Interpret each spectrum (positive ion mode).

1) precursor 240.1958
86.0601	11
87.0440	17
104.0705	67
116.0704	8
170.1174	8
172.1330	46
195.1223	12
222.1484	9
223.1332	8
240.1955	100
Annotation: Likely formula C14H25NO2 ([M+H]+, ion C14H26NO2+). Confidence 0.88. tR 301 s.
Ranked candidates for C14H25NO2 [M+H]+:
  0.11 CC(C)=CCN(CC=C(C)C)CCCC(=O)O (in silico)
  0.89 none of these
Peak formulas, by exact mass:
  240.1955 = C14H26NO2+ (precursor)
  172.1330 = C9H18NO2+
  170.1174 = C9H16NO2+
  116.0704 = C5H10NO2+
  104.0705 = C4H10NO2+
  87.0440 = C4H7O2+
  86.0601 = C4H8NO+

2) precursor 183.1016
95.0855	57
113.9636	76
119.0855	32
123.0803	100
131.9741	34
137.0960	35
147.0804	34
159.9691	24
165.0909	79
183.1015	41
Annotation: Likely formula C10H14O3 ([M+H]+, ion C10H15O3+). Confidence 0.80. tR 261 s.
Peak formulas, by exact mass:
  183.1015 = C10H15O3+ (precursor)
  165.0909 = C10H13O2+
  147.0804 = C10H11O+
  137.0960 = C9H13O+
  123.0803 = C8H11O+
  119.0855 = C9H11+
  95.0855 = C7H11+

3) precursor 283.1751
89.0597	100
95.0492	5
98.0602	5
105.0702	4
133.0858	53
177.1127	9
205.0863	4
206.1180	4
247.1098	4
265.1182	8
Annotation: Candidate ion formulas, none certain: C12H27O7+ (49% of fragment height). Top candidate: [M+H]+ of C12H26O7. Assuming C12H27O7+: main product ions: 177.1127 C8H17O4+, 133.0858 C6H13O3+, 105.0702 C8H9+, 95.0492 C6H7O+, 89.0597 C4H9O2+. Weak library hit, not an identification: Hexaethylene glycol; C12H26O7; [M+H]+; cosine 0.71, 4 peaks. tR 180 s.

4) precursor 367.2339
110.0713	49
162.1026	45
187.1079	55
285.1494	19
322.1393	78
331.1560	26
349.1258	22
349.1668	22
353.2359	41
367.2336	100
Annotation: Small ions: 162.1026 C9H12N3+, 110.0713 C5H8N3+. Often a marker: 110.0713 (histidine immonium); isomers are possible. No formula scored well. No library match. tR 255 s.

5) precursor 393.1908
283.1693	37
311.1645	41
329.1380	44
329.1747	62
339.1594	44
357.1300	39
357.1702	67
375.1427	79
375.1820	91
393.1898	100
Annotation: Likely formula C21H28O7 ([M+H]+, ion C21H29O7+). Likely class: Prenol lipids. Confidence 0.85. tR 334 s.
Peak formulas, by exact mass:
  393.1898 = C21H29O7+ (precursor)
  357.1702 = C21H25O5+
  339.1594 = C21H23O4+
  329.1747 = C20H25O4+
  329.1380 = C19H21O5+
  311.1645 = C20H23O3+
  283.1693 = C19H23O2+

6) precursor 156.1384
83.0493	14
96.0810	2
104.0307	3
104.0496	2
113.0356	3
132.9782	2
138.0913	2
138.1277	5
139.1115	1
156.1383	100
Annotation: Likely formula C9H17NO ([M+H]+, ion C9H18NO+). Confidence 0.73. tR 59 s.
Ranked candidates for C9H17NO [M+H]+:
  0.18 Triacetonamine, CC1(C)CC(=O)CC(C)(C)N1
  0.17 3-methyl-N-(2-methylpropyl)but-2-enamide, CC(C)=CC(=O)NCC(C)C
  0.06 8-amino-2-methyloct-2-en-4-one, CC(C)=CC(=O)CCCCN
  0.59 none of these
Peak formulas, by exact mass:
  156.1383 = C9H18NO+ (precursor)
  139.1115 = C9H15O+
  138.1277 = C9H16N+
  96.0810 = C6H10N+
  83.0493 = C5H7O+

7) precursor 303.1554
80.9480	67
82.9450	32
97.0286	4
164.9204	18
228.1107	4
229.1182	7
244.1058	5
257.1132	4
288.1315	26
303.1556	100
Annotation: Tentative composition C13H23N2O6+. Another ion of the same compound would help confirm this. tR 54 s.

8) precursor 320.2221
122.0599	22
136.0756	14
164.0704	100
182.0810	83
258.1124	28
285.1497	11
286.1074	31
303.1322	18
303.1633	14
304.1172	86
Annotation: Likely formula C19H29NO3 ([M+H]+, ion C19H30NO3+). Confidence 0.81. tR 267 s.
Peak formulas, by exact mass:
  182.0810 = C9H12NO3+
  164.0704 = C9H10NO2+
  136.0756 = C8H10NO+
  122.0599 = C7H8NO+

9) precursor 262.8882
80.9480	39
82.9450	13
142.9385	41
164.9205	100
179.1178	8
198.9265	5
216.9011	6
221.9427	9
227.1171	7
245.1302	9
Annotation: Reads as inorganic or metal-containing ion. Confidence 0.80. tR 54 s.

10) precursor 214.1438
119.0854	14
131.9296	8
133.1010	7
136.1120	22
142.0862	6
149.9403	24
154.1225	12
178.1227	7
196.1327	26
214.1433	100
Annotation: Likely formula C11H19NO3 ([M+H]+, ion C11H20NO3+). Confidence 0.81. tR 137 s.
Peak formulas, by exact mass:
  214.1433 = C11H20NO3+ (precursor)
  196.1327 = C11H18NO2+
  178.1227 = C11H16NO+
  154.1225 = C9H16NO+
  142.0862 = C7H12NO2+
  136.1120 = C9H14N+
  133.1010 = C10H13+
  119.0854 = C9H11+

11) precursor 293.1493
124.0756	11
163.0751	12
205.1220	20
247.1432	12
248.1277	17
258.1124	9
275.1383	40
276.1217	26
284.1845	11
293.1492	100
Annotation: Likely formula C15H20N2O4 ([M+H]+, ion C15H21N2O4+). Confidence 0.71. tR 231 s.
Ranked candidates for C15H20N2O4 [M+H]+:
  0.17 Bripiodionen, CC(C)C1OC(=C2C(=O)C(CC(N)=O)N=C2O)C=CC1C
  0.09 Epiderstatin, CC1CC(C)C(O)=NC1=CC(=O)CC1CC(=O)N=C(O)C1
  0.74 none of these
Peak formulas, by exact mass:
  293.1492 = C15H21N2O4+ (precursor)
  275.1383 = C15H19N2O3+
  258.1124 = C15H16NO3+
  248.1277 = C14H18NO3+
  247.1432 = C14H19N2O2+
  205.1220 = C13H17O2+
  163.0751 = C10H11O2+
  124.0756 = C7H10NO+

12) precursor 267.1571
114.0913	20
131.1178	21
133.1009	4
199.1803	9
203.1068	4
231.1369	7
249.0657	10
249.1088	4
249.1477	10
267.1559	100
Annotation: Neutral losses: 2 H2O to 231.1369. Small ions: 133.1009 C10H13+, 131.1178 C6H15N2O+, 114.0913 C6H12NO+. No formula scored well. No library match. tR 290 s.

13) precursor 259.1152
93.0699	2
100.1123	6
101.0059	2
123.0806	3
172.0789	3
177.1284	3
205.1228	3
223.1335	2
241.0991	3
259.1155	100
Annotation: The ion is C10H20NaO6+. Another ion of the same compound would help confirm this. tR 195 s.

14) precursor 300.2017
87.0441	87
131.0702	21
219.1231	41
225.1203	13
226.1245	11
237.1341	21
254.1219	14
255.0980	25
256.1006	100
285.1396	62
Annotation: Tentative composition C12H30NO7+. This scan alone may not settle the call. tR 132 s.

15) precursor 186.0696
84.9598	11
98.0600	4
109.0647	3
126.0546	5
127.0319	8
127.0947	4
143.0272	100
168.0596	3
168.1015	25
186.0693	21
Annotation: Likely formula C7H11N3OS ([M+H]+, ion C7H12N3OS+). Confidence 0.83. tR 129 s.
Peak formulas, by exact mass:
  186.0693 = C7H12N3OS+ (precursor)
  143.0272 = C5H7N2OS+
  127.0319 = C5H7N2S+
  98.0600 = C5H8NO+

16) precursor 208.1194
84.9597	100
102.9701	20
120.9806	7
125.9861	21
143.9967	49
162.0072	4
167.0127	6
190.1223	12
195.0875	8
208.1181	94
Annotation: Tentative composition C9H14N5O+. This spectrum alone may not be enough to confirm it. Some main peaks are unassigned, so the spectrum may be mixed. tR 167 s.

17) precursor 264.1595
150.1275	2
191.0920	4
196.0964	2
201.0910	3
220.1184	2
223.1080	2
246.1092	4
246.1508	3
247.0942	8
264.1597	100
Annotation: Likely formula C15H21NO3 ([M+H]+, ion C15H22NO3+). tR 134 s.

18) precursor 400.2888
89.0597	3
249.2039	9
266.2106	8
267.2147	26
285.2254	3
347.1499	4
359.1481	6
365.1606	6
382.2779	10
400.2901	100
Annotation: The ion is C21H39N2O5+. The selected precursor is its M+1 isotope peak. tR 304 s.

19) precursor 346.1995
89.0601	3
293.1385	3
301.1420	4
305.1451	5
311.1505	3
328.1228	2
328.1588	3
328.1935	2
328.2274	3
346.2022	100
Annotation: Neutral losses: C2H7N to 301.1420. Small ions: 89.0601 C4H9O2+. Often a marker: 89.0601 (polyethylene glycol unit); isomers are possible. No formula scored well. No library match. tR 269 s.

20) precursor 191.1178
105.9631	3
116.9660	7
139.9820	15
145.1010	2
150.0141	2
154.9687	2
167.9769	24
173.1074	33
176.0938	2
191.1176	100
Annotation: Tentative composition C11H15N2O+. tR 227 s.

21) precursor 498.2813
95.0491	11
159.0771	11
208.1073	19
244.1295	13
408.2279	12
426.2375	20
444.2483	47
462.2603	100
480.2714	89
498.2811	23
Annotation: Neutral losses: H2O to 480.2714, 2 H2O to 462.2603, 3 H2O to 444.2483. Candidate ion formulas, none certain: C24H40N3O8+ (85% of fragment height). Top candidate: [M+H]+ of C24H39N3O8. Assuming C24H40N3O8+: main product ions: 480.2714 C24H38N3O7+, 462.2603 C24H36N3O6+, 444.2483 C24H34N3O5+, 426.2375 C24H32N3O4+, 408.2279 C24H30N3O3+, 244.1295 C10H18N3O4+, 208.1073 C10H14N3O2+, 159.0771 C6H11N2O3+, 95.0491 C6H7O+. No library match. tR 282 s.

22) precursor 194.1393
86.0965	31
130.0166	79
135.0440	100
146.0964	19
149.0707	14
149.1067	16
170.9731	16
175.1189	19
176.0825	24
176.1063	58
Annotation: Small ions: 86.0965 C5H12N+. Often a marker: 86.0965 (leucine or isoleucine immonium); isomers are possible. No formula scored well. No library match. tR 62 s.

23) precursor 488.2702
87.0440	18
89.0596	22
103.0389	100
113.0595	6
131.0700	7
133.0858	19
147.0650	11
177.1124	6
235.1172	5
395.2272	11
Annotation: Likely formula C20H38O12 ([M+NH4]+, ion C20H42NO12+). Confidence 0.88. tR 275 s.
Ranked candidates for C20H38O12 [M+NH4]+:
  0.15 CCOC(=O)COCCOCCOCCOCCOCCOCCOCCOCC(=O)O (in silico)
  0.13 COC(=O)CCOCCOCCOCCOCCOCCOCCOCCOCC(=O)O
  0.04 COC(=O)COCCOCCOCCOCCOCCOCCOCCOCC(=O)OC
  0.03 CC(=O)OCCOCCOCCOCCOCCOCCOCCOCCOCC(=O)O
  0.65 none of these
Peak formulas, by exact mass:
  395.2272 = C18H35O9+
  235.1172 = C10H19O6+
  177.1124 = C8H17O4+
  147.0650 = C6H11O4+
  133.0858 = C6H13O3+
  131.0700 = C6H11O3+
  113.0595 = C6H9O2+
  103.0389 = C4H7O3+
  89.0596 = C4H9O2+
  87.0440 = C4H7O2+

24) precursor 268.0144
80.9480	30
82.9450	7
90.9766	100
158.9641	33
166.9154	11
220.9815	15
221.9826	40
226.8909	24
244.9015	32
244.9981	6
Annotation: Reads as inorganic or metal-containing ion. Confidence 0.80. tR 36 s.

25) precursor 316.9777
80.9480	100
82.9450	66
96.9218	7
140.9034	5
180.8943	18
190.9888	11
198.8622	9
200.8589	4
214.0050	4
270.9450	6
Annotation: Reads as inorganic or metal-containing ion. Confidence 0.80. tR 36 s.

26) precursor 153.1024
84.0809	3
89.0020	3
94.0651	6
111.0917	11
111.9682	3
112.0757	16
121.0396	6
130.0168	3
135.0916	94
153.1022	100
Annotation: Likely formula C8H12N2O ([M+H]+, ion C8H13N2O+). Confidence 0.82. tR 90 s.
Peak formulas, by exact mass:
  153.1022 = C8H13N2O+ (precursor)
  135.0916 = C8H11N2+
  112.0757 = C6H10NO+
  111.0917 = C6H11N2+
  94.0651 = C6H8N+

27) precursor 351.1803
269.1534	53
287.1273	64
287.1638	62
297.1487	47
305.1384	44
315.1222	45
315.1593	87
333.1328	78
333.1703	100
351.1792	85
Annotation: Likely formula C19H26O6 ([M+H]+, ion C19H27O6+). Confidence 0.87. tR 308 s.
Peak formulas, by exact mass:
  351.1792 = C19H27O6+ (precursor)
  333.1703 = C19H25O5+
  315.1593 = C19H23O4+
  305.1384 = C17H21O5+
  297.1487 = C19H21O3+
  287.1638 = C18H23O3+
  287.1273 = C17H19O4+
  269.1534 = C18H21O2+

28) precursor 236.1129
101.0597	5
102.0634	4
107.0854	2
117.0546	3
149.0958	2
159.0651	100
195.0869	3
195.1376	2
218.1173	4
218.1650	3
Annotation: [M+NH4]+ of C9H14O6, probably triacetin, CC(=O)OCC(COC(C)=O)OC(C)=O. Confidence 0.79. tR 298 s.
Ranked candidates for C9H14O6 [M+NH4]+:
  0.79 triacetin, CC(=O)OCC(COC(C)=O)OC(C)=O
  0.04 1,1-diacetyloxypropan-2-yl acetate, CC(=O)OC(C)C(OC(C)=O)OC(C)=O
  0.17 none of these
Peak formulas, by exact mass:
  159.0651 = C7H11O4+
  101.0597 = C5H9O2+

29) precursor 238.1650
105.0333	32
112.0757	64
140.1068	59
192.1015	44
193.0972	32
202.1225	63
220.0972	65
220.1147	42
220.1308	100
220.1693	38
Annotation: Tentative composition C10H24NO5+. This spectrum alone may not be enough to confirm it. tR 127 s.

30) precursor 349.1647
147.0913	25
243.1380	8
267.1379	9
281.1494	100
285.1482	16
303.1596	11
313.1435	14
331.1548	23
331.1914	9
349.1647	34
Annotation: Likely formula C19H24O6 ([M+H]+, ion C19H25O6+). tR 320 s.

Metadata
Source given for the study: environmental samples
Acquired on: Q Exactive
Preparation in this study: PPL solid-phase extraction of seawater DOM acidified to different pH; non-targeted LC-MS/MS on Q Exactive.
Setting: coastal pier, seawater
Treatment: sample pH 6 before extraction
Material: seawater dissolved organic matter
Extract: PPL solid-phase extraction at pH 6
Title: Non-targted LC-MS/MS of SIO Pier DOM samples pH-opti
